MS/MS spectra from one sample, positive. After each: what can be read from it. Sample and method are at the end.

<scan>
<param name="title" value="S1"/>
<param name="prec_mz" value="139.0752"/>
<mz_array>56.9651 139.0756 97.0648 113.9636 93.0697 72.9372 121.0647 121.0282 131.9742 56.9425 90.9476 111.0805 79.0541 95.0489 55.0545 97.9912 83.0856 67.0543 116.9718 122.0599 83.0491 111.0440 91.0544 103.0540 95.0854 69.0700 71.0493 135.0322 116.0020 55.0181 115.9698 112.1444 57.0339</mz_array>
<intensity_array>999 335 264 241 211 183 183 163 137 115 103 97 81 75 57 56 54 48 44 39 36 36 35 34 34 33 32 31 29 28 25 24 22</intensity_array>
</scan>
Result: The ion is C8H11O2+. A better scan would help confirm this. Some main peaks are unassigned, so the spectrum may be mixed. RT = 10.1 min

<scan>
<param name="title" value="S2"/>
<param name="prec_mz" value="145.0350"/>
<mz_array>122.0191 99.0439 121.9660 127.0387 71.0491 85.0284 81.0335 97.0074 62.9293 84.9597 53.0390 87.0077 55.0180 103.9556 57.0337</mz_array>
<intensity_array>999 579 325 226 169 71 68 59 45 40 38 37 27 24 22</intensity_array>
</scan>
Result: Fragments with one fitting formula: 99.0439 C5H7O2+, 85.0284 C4H5O2+, 71.0491 C4H7O+. RT = 9.9 min

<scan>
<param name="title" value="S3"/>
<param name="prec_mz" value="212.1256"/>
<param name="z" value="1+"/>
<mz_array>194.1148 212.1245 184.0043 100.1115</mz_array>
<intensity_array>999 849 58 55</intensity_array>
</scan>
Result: Best ion formula, uncertain: C9H19NNaO3+. Confidence 0.88. RT = 10.3 min.
Peaks: 212.1245: precursor; 194.1148: C9H17NNaO2+ (loss of H2O); 100.1115: C6H14N+

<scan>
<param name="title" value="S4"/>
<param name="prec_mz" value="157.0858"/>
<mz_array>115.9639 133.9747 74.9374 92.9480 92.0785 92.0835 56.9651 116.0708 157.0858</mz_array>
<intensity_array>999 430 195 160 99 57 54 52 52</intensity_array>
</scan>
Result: Likely inorganic or metal-containing ion. Confidence 0.80. RT = 10.1 min

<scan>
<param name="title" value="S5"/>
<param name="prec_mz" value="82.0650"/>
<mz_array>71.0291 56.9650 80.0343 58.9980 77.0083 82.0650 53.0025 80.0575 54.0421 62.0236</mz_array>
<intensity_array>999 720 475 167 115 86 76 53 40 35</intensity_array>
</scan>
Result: The ion is C5H8N+. This ion alone may not settle the call. Some main peaks are unassigned, so the spectrum may be mixed. RT = 10.1 min

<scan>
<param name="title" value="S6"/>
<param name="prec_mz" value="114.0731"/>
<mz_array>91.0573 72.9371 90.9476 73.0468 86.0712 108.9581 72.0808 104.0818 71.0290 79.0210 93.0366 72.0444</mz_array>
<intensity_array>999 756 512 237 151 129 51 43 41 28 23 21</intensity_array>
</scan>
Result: No confident match or formula. RT = 9.8 min

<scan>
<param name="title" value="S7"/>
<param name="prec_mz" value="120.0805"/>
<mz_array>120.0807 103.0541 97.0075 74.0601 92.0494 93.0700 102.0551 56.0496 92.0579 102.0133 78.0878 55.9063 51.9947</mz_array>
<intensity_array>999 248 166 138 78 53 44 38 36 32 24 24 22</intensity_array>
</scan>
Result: The ion is C8H10N+. A better scan would help confirm this. RT = 10.5 min

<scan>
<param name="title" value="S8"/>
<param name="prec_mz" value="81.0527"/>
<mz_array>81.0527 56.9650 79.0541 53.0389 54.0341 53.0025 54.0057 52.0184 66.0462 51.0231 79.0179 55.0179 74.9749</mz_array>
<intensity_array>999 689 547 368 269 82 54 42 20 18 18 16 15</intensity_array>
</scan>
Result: Unassigned. RT = 10.2 min

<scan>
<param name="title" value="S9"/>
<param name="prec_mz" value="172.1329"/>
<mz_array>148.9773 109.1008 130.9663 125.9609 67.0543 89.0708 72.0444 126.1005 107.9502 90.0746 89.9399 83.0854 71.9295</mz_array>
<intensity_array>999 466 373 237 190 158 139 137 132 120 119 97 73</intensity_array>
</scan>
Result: C9H18NO2+; most likely C9H14O2 as [M+NH4]+. No structure assigned. Some main peaks are unassigned, so the spectrum may be mixed. RT = 10.2 min

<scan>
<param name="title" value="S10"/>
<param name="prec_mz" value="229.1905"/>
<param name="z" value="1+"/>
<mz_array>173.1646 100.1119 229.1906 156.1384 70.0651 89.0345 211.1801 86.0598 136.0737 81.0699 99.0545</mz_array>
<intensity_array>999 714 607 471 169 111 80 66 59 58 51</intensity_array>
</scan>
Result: Likely N-[6-(propanoylamino)hexyl]propanamide, CCC(=O)NCCCCCCNC(=O)CC (C12H24N2O2, [M+H]+). Confidence 0.73. RT = 10.1 min.
Peaks: 229.1906: precursor; 211.1801: C12H23N2O+ (loss of H2O); 173.1646: C9H21N2O+ (*NCCCCCCNC(=O)CC); 156.1384: C9H18NO+ (*CCCCCCNC(=O)CC); 100.1119: C6H14N+; 99.0545: C4H7N2O+; 89.0345: C2H5N2O2+; 86.0598: C4H8NO+ (*CNC(=O)CC); 81.0699: C6H9+; 70.0651: C4H8N+
Ranked candidates for C12H24N2O2 [M+H]+: N-[6-(propanoylamino)hexyl]propanamide, CCC(=O)NCCCCCCNC(=O)CC: 73%; not listed: 27%

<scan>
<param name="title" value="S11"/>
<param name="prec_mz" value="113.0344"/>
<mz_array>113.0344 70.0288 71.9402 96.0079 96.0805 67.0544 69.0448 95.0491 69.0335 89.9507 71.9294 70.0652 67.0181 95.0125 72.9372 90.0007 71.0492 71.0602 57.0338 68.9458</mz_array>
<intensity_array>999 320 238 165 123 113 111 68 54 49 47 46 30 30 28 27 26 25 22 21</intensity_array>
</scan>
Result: [M+H]+ of C4H4N2O2; best candidate, uncertain: Uracil, O=c1cc[nH]c(=O)[nH]1. RT = 10.4 min

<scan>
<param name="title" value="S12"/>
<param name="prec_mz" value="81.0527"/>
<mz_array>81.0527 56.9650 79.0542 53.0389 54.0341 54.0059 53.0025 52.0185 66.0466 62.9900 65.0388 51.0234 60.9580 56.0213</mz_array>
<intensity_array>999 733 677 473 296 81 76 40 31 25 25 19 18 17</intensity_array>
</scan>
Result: No annotation. RT = 9.8 min

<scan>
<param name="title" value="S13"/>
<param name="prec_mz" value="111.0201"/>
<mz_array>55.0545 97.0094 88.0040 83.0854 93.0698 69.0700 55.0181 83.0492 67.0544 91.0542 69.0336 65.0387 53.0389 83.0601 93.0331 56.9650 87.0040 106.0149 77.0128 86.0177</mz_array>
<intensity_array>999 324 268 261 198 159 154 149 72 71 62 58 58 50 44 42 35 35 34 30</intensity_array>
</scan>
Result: Best ion formula, uncertain: C4H8KO+. This ion alone may not settle the call. RT = 10.1 min

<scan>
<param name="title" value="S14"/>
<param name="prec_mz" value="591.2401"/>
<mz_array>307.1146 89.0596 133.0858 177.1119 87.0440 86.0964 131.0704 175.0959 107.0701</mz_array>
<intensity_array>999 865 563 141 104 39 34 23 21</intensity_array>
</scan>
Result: Fragments with one fitting formula: 133.0858 C6H13O3+, 89.0596 C4H9O2+, 87.0440 C4H7O2+. Often a marker: 133.0858 (polyethylene glycol unit), 89.0596 (polyethylene glycol unit); isomers are possible. RT = 10.0 min

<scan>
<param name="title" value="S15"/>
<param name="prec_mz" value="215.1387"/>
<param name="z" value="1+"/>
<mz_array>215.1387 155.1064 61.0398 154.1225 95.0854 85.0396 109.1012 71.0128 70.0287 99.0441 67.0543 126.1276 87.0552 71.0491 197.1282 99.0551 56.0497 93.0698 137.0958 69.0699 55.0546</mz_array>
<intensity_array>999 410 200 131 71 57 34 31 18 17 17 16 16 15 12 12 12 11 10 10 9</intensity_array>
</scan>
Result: [M+H]+ of C10H18N2O3; best candidate, uncertain: Dethiobiotin, CC1NC(=O)NC1CCCCCC(=O)O. Confidence 0.59. RT = 9.8 min.
Peaks: 215.1387: precursor; 155.1064: C9H15O2+ (loss of CH4N2O); 154.1225: C9H16NO+ (loss of CH3NO2); 126.1276: C8H16N+ (loss of C2H3NO3); 109.1012: C8H13+; 99.0441: C5H7O2+; 95.0854: C7H11+; 85.0396: C3H5N2O+; 71.0128: C3H3O2+; 70.0287: C3H4NO+; 67.0543: C5H7+
Ranked candidates for C10H18N2O3 [M+H]+: Dethiobiotin, CC1NC(=O)NC1CCCCCC(=O)O: 59%; not listed: 41%

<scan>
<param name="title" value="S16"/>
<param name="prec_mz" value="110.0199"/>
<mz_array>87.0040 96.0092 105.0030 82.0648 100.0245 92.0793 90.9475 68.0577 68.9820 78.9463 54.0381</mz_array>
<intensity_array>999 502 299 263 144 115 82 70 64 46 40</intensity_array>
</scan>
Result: Reads as magnesium adduct ion (MgC2H4N3O+). A better scan would help confirm this. Confidence 0.90. RT = 10.1 min

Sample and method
Source: Homo sapiens
Sample: material: breast milk; method: LC-MS/MS positive, data-dependent MS2 setting IE2
Project: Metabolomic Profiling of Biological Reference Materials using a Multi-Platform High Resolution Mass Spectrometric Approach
